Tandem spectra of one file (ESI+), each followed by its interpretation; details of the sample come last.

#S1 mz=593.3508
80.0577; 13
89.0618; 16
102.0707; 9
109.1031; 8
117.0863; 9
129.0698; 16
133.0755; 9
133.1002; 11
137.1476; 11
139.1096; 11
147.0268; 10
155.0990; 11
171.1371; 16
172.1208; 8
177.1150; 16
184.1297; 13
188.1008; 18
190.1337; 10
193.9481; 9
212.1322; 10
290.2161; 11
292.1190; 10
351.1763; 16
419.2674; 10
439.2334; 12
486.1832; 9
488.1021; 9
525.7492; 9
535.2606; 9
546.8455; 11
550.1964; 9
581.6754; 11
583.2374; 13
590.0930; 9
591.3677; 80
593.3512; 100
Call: Low-mass fragments fit 129.0698 C10H9+. tR 4.7 min.

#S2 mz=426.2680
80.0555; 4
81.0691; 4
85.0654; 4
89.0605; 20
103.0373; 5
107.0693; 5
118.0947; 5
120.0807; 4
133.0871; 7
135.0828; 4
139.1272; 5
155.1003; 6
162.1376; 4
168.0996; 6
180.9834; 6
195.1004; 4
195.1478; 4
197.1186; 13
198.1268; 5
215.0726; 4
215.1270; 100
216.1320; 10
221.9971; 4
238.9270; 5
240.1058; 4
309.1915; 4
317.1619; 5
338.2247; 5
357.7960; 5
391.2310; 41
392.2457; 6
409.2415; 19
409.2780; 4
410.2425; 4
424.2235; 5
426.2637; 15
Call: Ion C19H40NO9+, likely [M+NH4]+ of C19H36O9; structure open. This scan alone may not settle the call. (p = 0.87). tR 3.8 min.
Candidates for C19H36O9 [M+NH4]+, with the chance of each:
O=C(O)CCCCCCCC(=O)OCCOCCOCCOCCOCCO (in silico): 0.16
something else: 0.84
Peak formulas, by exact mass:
m/z 81.0691 C6H9+
m/z 85.0654 C5H9O+
m/z 89.0605 C4H9O2+
m/z 107.0693 C4H11O3+
m/z 197.1186 C14H15N+•
m/z 198.1268 C14H16N+
m/z 215.1270 C11H19O4+
m/z 240.1058 C8H18NO7+ (loss of C11H22O2)
m/z 309.1915 C14H29O7+ (loss of C5H11NO2)
m/z 391.2310 C19H35O8+ (loss of H2O + NH3)
m/z 409.2415 C19H37O9+ (loss of NH3)

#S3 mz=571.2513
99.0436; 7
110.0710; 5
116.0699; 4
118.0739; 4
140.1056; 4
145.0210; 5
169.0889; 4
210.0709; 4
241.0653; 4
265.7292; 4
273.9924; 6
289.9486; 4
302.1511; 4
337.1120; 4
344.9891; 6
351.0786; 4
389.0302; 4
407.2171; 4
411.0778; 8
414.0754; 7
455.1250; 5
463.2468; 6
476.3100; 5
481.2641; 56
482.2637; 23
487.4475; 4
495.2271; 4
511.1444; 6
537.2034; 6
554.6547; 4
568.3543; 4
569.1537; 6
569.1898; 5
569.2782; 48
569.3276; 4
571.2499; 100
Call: Low-mass fragments fit 116.0699 C5H10NO2+. tR 2.7 min.

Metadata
Organism: Homo sapiens
Acquired on: maXis
Study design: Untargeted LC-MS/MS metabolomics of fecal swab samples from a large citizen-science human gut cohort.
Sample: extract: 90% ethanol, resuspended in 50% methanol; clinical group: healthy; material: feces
Title: AmericanGut3K dataset
Keywords: Fecal
